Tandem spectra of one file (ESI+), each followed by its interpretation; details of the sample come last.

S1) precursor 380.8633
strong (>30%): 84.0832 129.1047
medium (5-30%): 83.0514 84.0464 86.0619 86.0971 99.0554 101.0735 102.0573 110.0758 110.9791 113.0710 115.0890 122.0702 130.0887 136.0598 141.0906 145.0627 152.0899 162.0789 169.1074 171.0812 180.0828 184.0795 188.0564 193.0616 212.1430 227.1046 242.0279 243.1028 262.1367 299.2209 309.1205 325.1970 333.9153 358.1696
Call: Fragments with one fitting formula: 113.0710 C5H9N2O+, 99.0554 C4H7N2O+, 86.0971 C5H12N+. Commonly read as 86.0971 (leucine or isoleucine immonium), though other structures fit. tR 2.2 min.

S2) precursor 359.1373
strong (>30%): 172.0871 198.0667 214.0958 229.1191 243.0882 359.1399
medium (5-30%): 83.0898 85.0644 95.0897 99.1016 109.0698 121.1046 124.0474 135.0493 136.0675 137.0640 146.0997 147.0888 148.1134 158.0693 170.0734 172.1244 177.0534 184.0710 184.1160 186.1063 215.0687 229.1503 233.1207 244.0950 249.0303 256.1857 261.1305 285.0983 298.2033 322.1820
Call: Unassigned. tR 2.4 min.

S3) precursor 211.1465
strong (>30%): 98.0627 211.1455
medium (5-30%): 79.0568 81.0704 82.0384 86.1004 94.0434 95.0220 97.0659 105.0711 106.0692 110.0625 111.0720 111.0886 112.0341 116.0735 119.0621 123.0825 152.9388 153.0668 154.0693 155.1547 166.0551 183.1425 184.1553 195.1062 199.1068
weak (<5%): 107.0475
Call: Fragments with one fitting formula: 155.1547 C9H19N2+, 97.0659 C6H9O+, 81.0704 C6H9+. tR 2.4 min.

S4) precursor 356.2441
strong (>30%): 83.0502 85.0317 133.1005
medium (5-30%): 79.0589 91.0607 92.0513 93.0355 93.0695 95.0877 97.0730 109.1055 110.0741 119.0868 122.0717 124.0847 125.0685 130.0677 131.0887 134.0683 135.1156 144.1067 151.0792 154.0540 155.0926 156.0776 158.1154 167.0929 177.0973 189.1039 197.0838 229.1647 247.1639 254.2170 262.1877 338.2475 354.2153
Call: Tentative composition C19H34NO5+. Some main peaks are unassigned, so the spectrum may be mixed. tR 2.5 min.

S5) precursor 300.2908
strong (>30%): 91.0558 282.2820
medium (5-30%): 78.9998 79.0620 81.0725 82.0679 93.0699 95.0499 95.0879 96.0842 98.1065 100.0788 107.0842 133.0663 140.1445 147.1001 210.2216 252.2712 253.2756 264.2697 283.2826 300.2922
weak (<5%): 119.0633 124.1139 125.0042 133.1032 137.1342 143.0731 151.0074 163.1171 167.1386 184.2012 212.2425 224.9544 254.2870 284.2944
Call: Ion formula C18H38NO2+; adduct and structure open. This scan alone may not settle the call. Some main peaks are unassigned, so the spectrum may be mixed. tR 3.0 min.

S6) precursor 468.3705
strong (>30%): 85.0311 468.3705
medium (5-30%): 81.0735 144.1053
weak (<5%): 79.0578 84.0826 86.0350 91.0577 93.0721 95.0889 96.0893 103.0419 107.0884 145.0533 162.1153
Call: Tentative composition C27H50NO5+. This scan alone may not settle the call. Some main peaks are unassigned, so the spectrum may be mixed. tR 3.0 min.

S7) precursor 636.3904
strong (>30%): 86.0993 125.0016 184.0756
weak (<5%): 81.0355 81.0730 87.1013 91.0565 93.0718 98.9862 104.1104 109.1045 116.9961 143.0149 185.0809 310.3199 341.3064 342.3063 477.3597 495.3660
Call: Tentative composition C31H59NO10P+. tR 3.4 min.

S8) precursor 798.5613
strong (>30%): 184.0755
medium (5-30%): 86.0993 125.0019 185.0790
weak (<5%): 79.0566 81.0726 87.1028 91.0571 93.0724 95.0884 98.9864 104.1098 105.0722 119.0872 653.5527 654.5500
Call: Tentative composition C42H82NNaO9P+. This ion alone may not settle the call. Confidence 0.77. tR 4.8 min.

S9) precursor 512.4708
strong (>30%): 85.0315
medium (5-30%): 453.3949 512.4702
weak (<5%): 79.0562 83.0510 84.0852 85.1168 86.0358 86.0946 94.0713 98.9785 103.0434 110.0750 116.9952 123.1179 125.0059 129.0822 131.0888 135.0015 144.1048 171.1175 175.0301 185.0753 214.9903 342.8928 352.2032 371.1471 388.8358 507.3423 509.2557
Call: Tentative composition C31H62NO4+. This scan alone may not settle the call. Some main peaks are unassigned, so the spectrum may be mixed. tR 4.9 min.

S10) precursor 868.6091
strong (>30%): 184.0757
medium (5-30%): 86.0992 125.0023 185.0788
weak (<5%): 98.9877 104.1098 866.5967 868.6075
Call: Tentative composition C48H87NO10P+. This ion alone may not settle the call. Confidence 0.56. tR 5.3 min.

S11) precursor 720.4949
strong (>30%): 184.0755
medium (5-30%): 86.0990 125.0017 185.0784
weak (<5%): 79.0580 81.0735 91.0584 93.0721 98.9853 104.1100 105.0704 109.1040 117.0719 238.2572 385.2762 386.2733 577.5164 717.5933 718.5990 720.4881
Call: C41H71NO7P+; most likely C41H70NO7P as [M+H]+. No structure assigned. Confidence 0.74. tR 5.4 min.

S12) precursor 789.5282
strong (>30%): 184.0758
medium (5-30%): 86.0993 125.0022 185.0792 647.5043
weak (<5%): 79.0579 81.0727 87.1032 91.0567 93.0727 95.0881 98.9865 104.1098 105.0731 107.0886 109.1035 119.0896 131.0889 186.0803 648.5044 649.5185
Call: Tentative composition C45H75NO8P+. The selected precursor is its M+1 isotope peak. Confidence 0.74. tR 5.4 min.

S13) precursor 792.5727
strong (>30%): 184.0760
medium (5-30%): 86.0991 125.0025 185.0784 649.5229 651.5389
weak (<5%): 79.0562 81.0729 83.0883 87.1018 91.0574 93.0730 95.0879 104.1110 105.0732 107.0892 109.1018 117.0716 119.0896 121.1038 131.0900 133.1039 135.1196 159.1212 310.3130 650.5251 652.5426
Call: Likely the lipid PC 34:1;O2 (C42H82NO10P, [M+H]+). This scan alone may not settle the call. Confidence 0.85. tR 6.0 min.
Peaks: 652.5426 C39H75NO4P+

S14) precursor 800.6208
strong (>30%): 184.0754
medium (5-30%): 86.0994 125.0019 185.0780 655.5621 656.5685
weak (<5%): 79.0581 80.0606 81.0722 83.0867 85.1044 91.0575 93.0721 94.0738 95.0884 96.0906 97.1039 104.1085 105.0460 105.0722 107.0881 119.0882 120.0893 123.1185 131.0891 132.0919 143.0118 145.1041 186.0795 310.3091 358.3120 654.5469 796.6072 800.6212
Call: Tentative composition C45H87NO8P+. This scan alone may not settle the call. Confidence 0.52. tR 7.2 min.

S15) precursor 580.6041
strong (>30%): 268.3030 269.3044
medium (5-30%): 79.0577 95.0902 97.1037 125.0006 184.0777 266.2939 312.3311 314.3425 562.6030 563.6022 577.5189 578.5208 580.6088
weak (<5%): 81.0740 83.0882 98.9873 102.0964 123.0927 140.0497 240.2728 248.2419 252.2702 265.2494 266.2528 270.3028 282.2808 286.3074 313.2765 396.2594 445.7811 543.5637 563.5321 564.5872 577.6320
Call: Ion formula C38H78NO2+; adduct and structure open. This scan alone may not settle the call. Some main peaks are unassigned, so the spectrum may be mixed. tR 7.4 min.

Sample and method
Organism or sample type: Mus musculus
Acquired on: maXis
Material: heart tissue
Health: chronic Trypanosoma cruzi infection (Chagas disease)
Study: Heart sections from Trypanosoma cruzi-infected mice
